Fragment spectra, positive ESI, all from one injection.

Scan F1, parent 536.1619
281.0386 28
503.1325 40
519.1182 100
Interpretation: Likely siloxane background ion. This scan alone may not settle the call. Confidence 0.93. Observed at 6 s.

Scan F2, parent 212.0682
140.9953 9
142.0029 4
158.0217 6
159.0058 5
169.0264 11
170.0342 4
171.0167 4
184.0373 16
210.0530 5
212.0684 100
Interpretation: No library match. No formula scored well. Mass differences fit C2H4 to 184.0373. Observed at 18 s.

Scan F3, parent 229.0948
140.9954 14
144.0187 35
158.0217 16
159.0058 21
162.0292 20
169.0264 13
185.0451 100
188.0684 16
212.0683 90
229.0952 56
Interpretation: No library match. No formula scored well. Mass differences fit NH3 to 212.0683. Observed at 18 s.

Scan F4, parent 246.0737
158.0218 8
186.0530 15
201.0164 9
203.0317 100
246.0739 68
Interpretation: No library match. No formula scored well. Mass differences fit C2H4O2 to 186.0530. Observed at 25 s.

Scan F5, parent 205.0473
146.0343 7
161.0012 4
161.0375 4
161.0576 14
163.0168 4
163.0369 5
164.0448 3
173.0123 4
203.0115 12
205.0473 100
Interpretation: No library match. No formula scored well. Mass differences fit C2H2O to 163.0369, CO2 to 161.0576. Observed at 29 s.

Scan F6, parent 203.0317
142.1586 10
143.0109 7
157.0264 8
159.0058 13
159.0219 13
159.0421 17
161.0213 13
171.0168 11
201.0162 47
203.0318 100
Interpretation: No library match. Candidate ion formulas, none certain: C6H8ClN4O2+ 0.54. The first would be C6H7ClN4O2 as [M+H]+. Under C6H8ClN4O2+: fragments: 161.0213 C4H6ClN4O+, 159.0421 C5H8ClN4+, 159.0058 C4H4ClN4O+, 157.0264 C5H6ClN4+, 143.0109 C4H4ClN4+. Mass differences fit C2H2O to 161.0213, CO2 to 159.0421, CH2O2 to 157.0264, C2H4O2 to 143.0109. Observed at 31 s.

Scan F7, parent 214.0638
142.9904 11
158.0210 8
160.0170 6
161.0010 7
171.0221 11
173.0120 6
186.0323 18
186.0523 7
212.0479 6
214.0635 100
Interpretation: Reads as calcium adduct ion (CaC10H15ONa+). Confidence 0.67. Observed at 35 s.

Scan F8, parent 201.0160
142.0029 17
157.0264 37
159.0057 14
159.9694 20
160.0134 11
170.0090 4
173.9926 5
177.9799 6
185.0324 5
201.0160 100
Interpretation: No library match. No formula scored well. Mass differences fit C2H2O to 159.0057, CO2 to 157.0264. Observed at 36 s.

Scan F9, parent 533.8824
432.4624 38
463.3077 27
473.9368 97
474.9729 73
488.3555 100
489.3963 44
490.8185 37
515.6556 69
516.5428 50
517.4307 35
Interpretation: Likely inorganic or metal-containing ion. This scan alone may not settle the call. Confidence 0.78. Observed at 44 s.

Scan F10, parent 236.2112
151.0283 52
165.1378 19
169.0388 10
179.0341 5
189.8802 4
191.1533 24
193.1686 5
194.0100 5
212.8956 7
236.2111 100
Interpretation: Best ion formula, uncertain: C14H26N3+. This spectrum alone may not be enough to confirm it. Observed at 44 s.

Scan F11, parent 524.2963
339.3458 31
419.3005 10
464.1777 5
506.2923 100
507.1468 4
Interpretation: Composition C24H47NO9P+; not identified further. This scan alone may not settle the call. Observed at 46 s.

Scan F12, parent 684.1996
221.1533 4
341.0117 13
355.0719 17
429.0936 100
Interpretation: Likely siloxane background ion. This scan alone may not settle the call. Confidence 0.93. Observed at 51 s.

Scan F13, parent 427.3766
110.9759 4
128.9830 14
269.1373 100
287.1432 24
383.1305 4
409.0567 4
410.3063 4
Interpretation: Composition C26H51O4+; not identified further. This scan alone may not settle the call. Some main peaks are unassigned, so the spectrum may be mixed. Observed at 53 s.

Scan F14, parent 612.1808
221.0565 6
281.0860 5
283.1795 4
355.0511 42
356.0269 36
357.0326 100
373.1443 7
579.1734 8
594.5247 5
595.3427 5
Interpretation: Likely siloxane background ion. This scan alone may not settle the call. Confidence 0.83. Observed at 55 s.

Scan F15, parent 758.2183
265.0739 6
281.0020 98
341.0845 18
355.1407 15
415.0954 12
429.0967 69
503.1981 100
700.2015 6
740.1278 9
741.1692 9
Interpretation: Likely siloxane background ion. This scan alone may not settle the call. Confidence 0.93. Observed at 59 s.

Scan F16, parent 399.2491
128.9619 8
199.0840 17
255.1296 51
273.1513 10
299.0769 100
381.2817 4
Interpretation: Best ion formula, uncertain: C18H40O7P+. This scan alone may not settle the call. Some main peaks are unassigned, so the spectrum may be mixed. Observed at 63 s.

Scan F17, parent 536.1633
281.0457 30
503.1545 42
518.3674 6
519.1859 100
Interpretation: Likely siloxane background ion. This scan alone may not settle the call. Confidence 0.93. Observed at 68 s.

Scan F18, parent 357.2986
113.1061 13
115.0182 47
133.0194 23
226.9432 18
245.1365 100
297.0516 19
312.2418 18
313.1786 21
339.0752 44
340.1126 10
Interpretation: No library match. No formula scored well. Mass differences fit C2H7N to 312.2418. Low-mass fragments fit 113.1061 C6H13N2+. Observed at 74 s.

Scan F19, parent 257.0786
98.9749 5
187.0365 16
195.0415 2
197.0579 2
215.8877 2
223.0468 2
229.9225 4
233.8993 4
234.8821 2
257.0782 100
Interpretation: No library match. Candidate ion formulas, none certain: C10H14ClN4O2+ 0.28. Mass differences fit C2H4O2 to 197.0579. Observed at 78 s.

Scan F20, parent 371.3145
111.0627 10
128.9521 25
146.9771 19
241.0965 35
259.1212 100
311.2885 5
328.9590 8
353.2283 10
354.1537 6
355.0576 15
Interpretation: Composition C22H43O4+; not identified further. This scan alone may not settle the call. Some main peaks are unassigned, so the spectrum may be mixed. Observed at 81 s.

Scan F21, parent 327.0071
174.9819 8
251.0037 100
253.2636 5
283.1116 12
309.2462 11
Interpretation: Best ion formula, uncertain: C9H19Cl3O4P+. This scan alone may not settle the call. Some main peaks are unassigned, so the spectrum may be mixed. Observed at 83 s.

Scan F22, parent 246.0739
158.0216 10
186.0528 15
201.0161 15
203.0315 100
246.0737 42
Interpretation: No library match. No formula scored well. Mass differences fit C2H7N to 201.0161, C2H4O2 to 186.0528. Observed at 84 s.

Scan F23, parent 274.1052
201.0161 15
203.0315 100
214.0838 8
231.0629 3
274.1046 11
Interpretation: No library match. No formula scored well. Observed at 85 s.

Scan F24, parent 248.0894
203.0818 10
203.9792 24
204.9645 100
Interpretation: Best ion formula, uncertain: C12H11N5Na+. Some main peaks are unassigned, so the spectrum may be mixed. Observed at 87 s.

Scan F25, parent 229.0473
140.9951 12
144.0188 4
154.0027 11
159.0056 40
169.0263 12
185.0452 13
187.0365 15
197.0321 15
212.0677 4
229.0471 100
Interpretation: Reads as nickel adduct ion (NiC8H15N2O2+). Confidence 0.63. Observed at 89 s.

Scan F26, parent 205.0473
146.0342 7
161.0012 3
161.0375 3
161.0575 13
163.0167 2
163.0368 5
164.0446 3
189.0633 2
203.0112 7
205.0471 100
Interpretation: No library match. No formula scored well. Mass differences fit C2H2O to 163.0368, CO2 to 161.0575. Observed at 93 s.

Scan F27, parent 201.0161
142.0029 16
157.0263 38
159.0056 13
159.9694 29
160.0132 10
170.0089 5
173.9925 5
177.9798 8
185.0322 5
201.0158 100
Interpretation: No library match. No formula scored well. Mass differences fit C2H2O to 159.0056, CO2 to 157.0263. Observed at 96 s.

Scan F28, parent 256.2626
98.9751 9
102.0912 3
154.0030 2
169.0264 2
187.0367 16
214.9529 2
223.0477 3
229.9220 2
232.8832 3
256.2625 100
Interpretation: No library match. No formula scored well. Low-mass fragments fit 102.0912 C5H12NO+. Observed at 98 s.

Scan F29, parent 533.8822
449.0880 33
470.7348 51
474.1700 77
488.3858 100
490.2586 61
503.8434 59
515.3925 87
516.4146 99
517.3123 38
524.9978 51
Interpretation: Likely inorganic or metal-containing ion. This scan alone may not settle the call. Confidence 0.69. Observed at 109 s.

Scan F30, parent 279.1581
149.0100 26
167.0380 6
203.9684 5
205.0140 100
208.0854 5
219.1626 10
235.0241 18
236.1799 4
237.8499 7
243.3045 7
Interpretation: Best ion formula, uncertain: C16H23O4+. This scan alone may not settle the call. Some main peaks are unassigned, so the spectrum may be mixed. Observed at 113 s.

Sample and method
Sample origin: Mus musculus
MS platform: LTQ Orbitrap Velos Pro
Preparation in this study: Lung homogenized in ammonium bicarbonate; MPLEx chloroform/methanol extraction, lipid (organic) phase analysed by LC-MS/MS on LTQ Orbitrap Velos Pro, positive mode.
Method: lipidomics LC-MS/MS positive mode, LTQ Orbitrap Velos Pro
Time: 2 days
Material: lung
Dataset: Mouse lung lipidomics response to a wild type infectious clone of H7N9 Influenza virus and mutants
